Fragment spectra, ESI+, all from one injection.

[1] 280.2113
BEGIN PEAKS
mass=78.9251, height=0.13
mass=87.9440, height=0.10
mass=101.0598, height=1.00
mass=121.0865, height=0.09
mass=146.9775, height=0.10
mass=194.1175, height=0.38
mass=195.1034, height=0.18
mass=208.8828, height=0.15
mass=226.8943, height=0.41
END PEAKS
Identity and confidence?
Small ions: 121.0865 C5H13O3+. No confident formula. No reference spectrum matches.

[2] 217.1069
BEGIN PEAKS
mass=55.0546, height=0.11 C4H7+
mass=83.0491, height=0.31 C5H7O+
mass=89.0598, height=0.04 C4H9O2+
mass=101.0597, height=0.18 C5H9O2+
mass=111.0443, height=0.80 C6H7O2+
mass=113.0598, height=0.04 C6H9O2+
mass=127.0754, height=0.09 C7H11O2+ (C3H6O3 lost)
mass=129.0543, height=0.11 C6H9O3+ (C4H8O2 lost)
mass=129.0703, height=0.07
mass=155.0705, height=1.00 C8H11O3+ (C2H6O2 lost)
mass=173.0812, height=0.61 C8H13O4+ (C2H4O lost)
mass=195.1037, height=0.03
mass=199.0966, height=0.05 C10H15O4+ (H2O lost)
mass=217.1068, height=0.61 C10H17O5+ (precursor)
END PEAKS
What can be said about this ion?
C10H17O5+; most likely C10H16O5 as [M+H]+. No structure assigned. Estimated probability 0.88.
Possible structures (probability): Lactone G (AA-DEG), O=C1CCCCC(=O)OCCOCCO1 as [M+H]+ (0.30); bis(2-hydroxyethyl) hexanedioate, O=C(CCCCC(=O)OCCO)OCCO as [M+H-H2O]+ (0.14); other (0.56)

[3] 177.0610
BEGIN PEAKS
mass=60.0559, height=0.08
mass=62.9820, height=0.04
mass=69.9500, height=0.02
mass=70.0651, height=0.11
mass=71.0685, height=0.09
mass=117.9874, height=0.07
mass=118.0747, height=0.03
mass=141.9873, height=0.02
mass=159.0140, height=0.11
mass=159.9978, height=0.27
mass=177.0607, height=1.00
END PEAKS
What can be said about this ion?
Mass differences fit C3H9N to 117.9874. No confident formula. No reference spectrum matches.
